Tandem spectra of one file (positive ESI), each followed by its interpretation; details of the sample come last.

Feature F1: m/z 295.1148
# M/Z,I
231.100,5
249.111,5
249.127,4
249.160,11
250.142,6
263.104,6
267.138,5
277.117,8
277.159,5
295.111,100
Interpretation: Not annotated. RT 229 s.

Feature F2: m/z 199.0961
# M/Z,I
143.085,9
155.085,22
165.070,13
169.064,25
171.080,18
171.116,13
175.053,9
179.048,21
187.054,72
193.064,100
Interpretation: The ion is C10H15O4+. This scan alone may not settle the call. RT 234 s.

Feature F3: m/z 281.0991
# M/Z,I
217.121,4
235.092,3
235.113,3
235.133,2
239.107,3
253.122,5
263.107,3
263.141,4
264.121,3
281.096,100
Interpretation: Losses from the precursor: CH2O2 to 235.092. RT 239 s.

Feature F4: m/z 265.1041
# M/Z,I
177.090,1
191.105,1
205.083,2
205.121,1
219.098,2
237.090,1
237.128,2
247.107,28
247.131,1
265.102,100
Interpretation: Tentative composition C12H18NaO5+. This ion alone may not settle the call. RT 240 s.

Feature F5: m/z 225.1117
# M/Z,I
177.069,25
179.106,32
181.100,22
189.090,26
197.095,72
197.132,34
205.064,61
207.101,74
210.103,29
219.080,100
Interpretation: Losses from the precursor: H2O to 207.101, 2 H2O to 189.090, CH2O2 to 179.106. Tentative composition C12H17O4+. This spectrum alone may not be enough to confirm it. RT 243 s.

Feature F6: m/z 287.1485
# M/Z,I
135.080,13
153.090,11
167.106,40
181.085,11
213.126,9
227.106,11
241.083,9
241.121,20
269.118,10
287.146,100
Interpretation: Fragments with one fitting formula: 167.106 C10H15O2+, 153.090 C9H13O2+, 135.080 C9H11O+. RT 247 s.

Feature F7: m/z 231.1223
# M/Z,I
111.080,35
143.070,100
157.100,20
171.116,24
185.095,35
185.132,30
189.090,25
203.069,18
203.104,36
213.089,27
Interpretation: Main product ions: 143.070 C7H11O3+, 111.080 C7H11O+. Tentative composition C11H19O5+. RT 248 s.

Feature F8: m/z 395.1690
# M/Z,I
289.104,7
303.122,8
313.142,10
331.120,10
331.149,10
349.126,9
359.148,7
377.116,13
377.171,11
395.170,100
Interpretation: Losses from the precursor: C2H6O to 349.126. Peaks explained: 359.148 C20H23O6+, 349.126 C18H21O7+, 313.142 C19H21O4+, 303.122 C17H19O5+. C20H27O8+; most likely C20H26O8 as [M+H]+. No structure assigned. RT 255 s.

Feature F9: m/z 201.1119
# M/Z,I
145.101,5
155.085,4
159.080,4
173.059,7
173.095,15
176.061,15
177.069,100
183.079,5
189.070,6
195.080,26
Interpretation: Tentative composition C10H17O4+. This ion alone may not settle the call. RT 257 s.

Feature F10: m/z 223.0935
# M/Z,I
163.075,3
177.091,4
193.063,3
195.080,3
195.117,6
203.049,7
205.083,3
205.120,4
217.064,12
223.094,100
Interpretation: Losses from the precursor: H2O to 205.083. Tentative composition C10H16NaO4+. This spectrum alone may not be enough to confirm it. RT 259 s.

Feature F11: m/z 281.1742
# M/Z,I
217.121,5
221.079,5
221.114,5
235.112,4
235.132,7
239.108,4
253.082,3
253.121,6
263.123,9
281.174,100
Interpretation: Losses from the precursor: C2H6O to 235.132. Assigned ions: 235.132 C14H19O3+, 217.121 C14H17O2+. Tentative composition C16H25O4+. RT 259 s.

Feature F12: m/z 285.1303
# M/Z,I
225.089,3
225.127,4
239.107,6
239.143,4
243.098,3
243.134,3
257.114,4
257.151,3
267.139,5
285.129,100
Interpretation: Likely calcium adduct ion: CaC12H25N2OS+. RT 261 s.

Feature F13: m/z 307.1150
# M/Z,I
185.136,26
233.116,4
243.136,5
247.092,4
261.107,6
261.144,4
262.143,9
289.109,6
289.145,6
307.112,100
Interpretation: Losses from the precursor: CH2O2 to 261.107, C2H4O2 to 247.092. Tentative composition C14H20NaO6+. RT 266 s.

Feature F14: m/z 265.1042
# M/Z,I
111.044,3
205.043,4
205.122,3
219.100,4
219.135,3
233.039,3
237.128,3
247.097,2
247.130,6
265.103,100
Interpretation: The ion is C12H18NaO5+. This ion alone may not settle the call. RT 272 s.

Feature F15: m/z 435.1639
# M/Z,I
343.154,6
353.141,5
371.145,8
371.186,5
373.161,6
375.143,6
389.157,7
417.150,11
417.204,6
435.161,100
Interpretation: Losses from the precursor: CH2O2 to 389.157. Assigned ions: 389.157 C21H25O7+, 375.143 C20H23O7+. Tentative composition C22H27O9+. RT 291 s.

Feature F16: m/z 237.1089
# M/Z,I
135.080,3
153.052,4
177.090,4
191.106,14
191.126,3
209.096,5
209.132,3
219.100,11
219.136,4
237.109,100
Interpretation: Main product ions: 219.100 C13H15O3+, 191.106 C12H15O2+, 177.090 C11H13O2+, 135.080 C9H11O+. Tentative composition C13H17O4+. RT 295 s.

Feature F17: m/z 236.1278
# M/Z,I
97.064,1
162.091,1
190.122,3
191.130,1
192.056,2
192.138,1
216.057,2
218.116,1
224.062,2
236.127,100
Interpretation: Losses from the precursor: H2O to 218.116, CO2 to 192.138, CH2O2 to 190.122. Peaks explained: 218.116 C13H16NO2+, 192.138 C12H18NO+, 190.122 C12H16NO+, 162.091 C10H12NO+, 97.064 C6H9O+. C13H18NO3+; most likely C13H17NO3 as [M+H]+. No structure assigned. RT 296 s.

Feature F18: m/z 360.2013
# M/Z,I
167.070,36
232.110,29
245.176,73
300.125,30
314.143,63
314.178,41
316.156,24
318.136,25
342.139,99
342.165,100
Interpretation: Tentative composition C17H30NO7+. This ion alone may not settle the call. RT 304 s.

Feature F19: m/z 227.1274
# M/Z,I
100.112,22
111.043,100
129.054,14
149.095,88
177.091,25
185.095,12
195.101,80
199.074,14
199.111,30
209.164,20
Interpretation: Losses from the precursor: CH4O to 195.101. Fragments with one fitting formula: 149.095 C10H13O+, 129.054 C6H9O3+, 111.043 C6H7O2+. RT 309 s.

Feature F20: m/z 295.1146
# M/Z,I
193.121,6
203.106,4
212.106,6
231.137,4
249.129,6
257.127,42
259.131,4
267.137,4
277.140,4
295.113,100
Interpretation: Tentative composition C13H20NaO6+. This ion alone may not settle the call. RT 313 s.

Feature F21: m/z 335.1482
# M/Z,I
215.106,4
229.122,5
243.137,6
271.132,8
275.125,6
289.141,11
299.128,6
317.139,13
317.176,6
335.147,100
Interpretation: Losses from the precursor: CH2O2 to 289.141, C2H4O2 to 275.125, CH2O2 + H2O to 271.132. Main product ions: 271.132 C17H19O3+, 243.137 C16H19O2+. C18H23O6+; most likely C18H22O6 as [M+H]+. No structure assigned. RT 315 s.

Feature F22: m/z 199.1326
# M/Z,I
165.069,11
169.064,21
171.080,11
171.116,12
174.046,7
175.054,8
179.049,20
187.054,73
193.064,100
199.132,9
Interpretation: Tentative composition C11H19O3+. This ion alone may not settle the call. RT 316 s.

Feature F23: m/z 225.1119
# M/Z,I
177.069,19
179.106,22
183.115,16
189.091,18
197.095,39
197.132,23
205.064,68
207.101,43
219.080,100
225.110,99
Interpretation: Losses from the precursor: H2O to 207.101, 2 H2O to 189.091, CH2O2 to 179.106. Tentative composition C12H17O4+. This spectrum alone may not be enough to confirm it. RT 318 s.

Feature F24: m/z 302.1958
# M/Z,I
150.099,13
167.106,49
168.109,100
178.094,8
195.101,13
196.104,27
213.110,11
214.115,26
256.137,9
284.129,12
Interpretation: Tentative composition C15H28NO5+. This ion alone may not settle the call. RT 318 s.

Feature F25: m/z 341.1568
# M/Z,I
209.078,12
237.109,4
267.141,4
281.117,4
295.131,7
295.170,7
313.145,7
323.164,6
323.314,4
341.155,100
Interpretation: Tentative composition C15H26NaO7+. This ion alone may not settle the call. RT 320 s.

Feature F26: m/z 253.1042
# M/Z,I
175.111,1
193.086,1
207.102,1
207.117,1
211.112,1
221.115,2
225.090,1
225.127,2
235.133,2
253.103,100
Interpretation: Tentative composition C11H18NaO5+. This spectrum alone may not be enough to confirm it. RT 321 s.

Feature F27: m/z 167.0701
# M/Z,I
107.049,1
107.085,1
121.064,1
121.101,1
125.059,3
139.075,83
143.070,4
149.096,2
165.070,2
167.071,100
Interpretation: Losses from the precursor: CO to 139.075. Tentative composition C9H11O3+. This spectrum alone may not be enough to confirm it. RT 322 s.

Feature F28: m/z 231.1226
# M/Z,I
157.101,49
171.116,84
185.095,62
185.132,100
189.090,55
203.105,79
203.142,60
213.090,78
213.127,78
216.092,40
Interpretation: The ion is C11H19O5+. This ion alone may not settle the call. RT 329 s.

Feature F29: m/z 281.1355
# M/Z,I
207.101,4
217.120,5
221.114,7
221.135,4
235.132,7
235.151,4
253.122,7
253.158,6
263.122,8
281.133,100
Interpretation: Losses from the precursor: C2H4O2 to 221.114. Tentative composition C13H22NaO5+. This ion alone may not settle the call. RT 345 s.

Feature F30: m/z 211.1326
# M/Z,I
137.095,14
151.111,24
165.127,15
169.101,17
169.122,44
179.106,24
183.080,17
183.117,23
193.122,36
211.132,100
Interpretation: Losses from the precursor: H2O to 193.122, CH4O to 179.106, C2H2O to 169.122, C2H4O2 to 151.111. Fragment formulas: 193.122 C12H17O2+, 179.106 C11H15O2+, 169.122 C10H17O2+, 165.127 C11H17O+, 151.111 C10H15O+, 137.095 C9H13O+. C12H19O3+; most likely C12H18O3 as [M+H]+. No structure assigned. RT 346 s.

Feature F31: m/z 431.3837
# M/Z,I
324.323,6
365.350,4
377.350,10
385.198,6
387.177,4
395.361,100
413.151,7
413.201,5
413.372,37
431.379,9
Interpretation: Losses from the precursor: H2O to 413.372, 2 H2O to 395.361, 3 H2O to 377.350. Ranked ion formulas (unconfirmed): C24H51N2O4+, score 0.89. If right, neutral C24H50N2O4, [M+H]+. Under C24H51N2O4+: fragments: 413.372 C24H49N2O3+, 395.361 C24H47N2O2+, 377.350 C24H45N2O+. RT 350 s.

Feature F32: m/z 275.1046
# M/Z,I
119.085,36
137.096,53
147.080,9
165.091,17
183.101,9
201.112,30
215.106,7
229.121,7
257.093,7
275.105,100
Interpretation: Losses from the precursor: H2O to 257.093. Fragments with one fitting formula: 165.091 C10H13O2+, 137.096 C9H13O+, 119.085 C9H11+. Ranked ion formulas (unconfirmed): C12H20O5P+, score 0.68. If right, neutral C12H19O5P, [M+H]+. RT 353 s.

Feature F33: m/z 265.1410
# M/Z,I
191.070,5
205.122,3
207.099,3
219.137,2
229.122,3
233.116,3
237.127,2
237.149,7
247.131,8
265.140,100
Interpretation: Tentative composition C13H22NaO4+. This spectrum alone may not be enough to confirm it. RT 355 s.

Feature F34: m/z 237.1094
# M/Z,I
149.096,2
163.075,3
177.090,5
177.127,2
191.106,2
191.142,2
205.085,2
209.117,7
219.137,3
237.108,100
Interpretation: The ion is C11H18NaO4+. This ion alone may not settle the call. RT 360 s.

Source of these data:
Source given for the study: environmental samples
Mass spectrometer: LTQ Orbitrap Elite
Preparation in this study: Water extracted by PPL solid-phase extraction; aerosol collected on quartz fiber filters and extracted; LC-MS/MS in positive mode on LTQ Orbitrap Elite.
This injection: site: Imperial Beach; method: LC-MS/MS positive mode, LTQ Orbitrap Elite; extract: PPL solid-phase extraction; setting: surf zone; latitude and longitude as deposited: 32.58 N, 117.13 W; material: seawater or river water
Study: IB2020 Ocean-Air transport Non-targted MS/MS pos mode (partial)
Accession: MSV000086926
